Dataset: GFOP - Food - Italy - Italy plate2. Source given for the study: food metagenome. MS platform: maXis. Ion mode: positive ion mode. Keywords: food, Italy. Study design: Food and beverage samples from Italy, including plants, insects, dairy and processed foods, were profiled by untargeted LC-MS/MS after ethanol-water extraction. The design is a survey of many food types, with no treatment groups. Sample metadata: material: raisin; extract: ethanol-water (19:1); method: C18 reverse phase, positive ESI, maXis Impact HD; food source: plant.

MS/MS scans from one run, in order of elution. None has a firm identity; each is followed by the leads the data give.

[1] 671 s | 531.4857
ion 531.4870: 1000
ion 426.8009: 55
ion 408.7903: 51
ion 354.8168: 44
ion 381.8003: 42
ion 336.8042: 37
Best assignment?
Ion formula C32H64N2NaO2+; adduct and structure open. Another ion of the same compound would help confirm this.

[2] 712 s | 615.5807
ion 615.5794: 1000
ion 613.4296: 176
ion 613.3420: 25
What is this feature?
Ion formula C38H76N2NaO2+; adduct and structure open. Another ion of the same compound would help confirm this.

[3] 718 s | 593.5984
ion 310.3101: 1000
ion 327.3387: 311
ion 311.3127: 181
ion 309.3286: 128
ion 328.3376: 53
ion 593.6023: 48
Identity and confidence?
[M+H]+ of C38H76N2O2; probably CCCCCCCCCCCCCCCCCC(=O)NCCNC(=O)CCCCCCCCCCCCCCCCC or a near isomer. Class: Fatty Acyls.
Possible structures for C38H76N2O2 [M+H]+ (probability): CCCCCCCCCCCCCCCCCC(=O)NCCNC(=O)CCCCCCCCCCCCCCCCC, p=75% | something else, p=25%
Fragment ions: m/z 593.6023 C38H77N2O2+ precursor | m/z 327.3387 C20H43N2O+ | m/z 310.3101 C20H40NO+

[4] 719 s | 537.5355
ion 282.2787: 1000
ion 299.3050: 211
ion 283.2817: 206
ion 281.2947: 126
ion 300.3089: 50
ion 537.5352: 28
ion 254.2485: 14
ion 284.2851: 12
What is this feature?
Tentatively N-[2-(hexadecanoylamino)ethyl]hexadecanamide, CCCCCCCCCCCCCCCC(=O)NCCNC(=O)CCCCCCCCCCCCCCC or a related isomer (C34H68N2O2, [M+H]+). Class: Fatty Acyls.
Possible structures for C34H68N2O2 [M+H]+ (probability): N-[2-(hexadecanoylamino)ethyl]hexadecanamide, CCCCCCCCCCCCCCCC(=O)NCCNC(=O)CCCCCCCCCCCCCCC, p=68% | something else, p=32%
Fragment ions: m/z 537.5352 C34H69N2O2+ precursor | m/z 299.3050 C18H39N2O+ | m/z 282.2787 C18H36NO+ | m/z 281.2947 C18H37N2+

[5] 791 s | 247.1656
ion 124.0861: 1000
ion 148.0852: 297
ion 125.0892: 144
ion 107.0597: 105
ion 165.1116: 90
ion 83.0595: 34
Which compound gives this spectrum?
Tentative composition C12H19N6+.
Fragment ions: m/z 124.0861 C6H10N3+ | m/z 107.0597 C6H7N2+

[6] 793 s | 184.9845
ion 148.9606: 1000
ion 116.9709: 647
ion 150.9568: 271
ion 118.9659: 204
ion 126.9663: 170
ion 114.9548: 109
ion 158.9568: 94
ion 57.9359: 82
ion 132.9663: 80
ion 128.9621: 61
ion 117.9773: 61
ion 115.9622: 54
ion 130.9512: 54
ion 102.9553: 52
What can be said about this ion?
Likely inorganic or metal-containing ion.

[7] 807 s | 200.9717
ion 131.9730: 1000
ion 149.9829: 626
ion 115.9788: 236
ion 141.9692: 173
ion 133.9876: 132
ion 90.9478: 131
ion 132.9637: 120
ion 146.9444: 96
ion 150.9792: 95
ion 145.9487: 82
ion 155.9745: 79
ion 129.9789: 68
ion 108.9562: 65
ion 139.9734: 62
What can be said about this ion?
Likely inorganic or metal-containing ion.
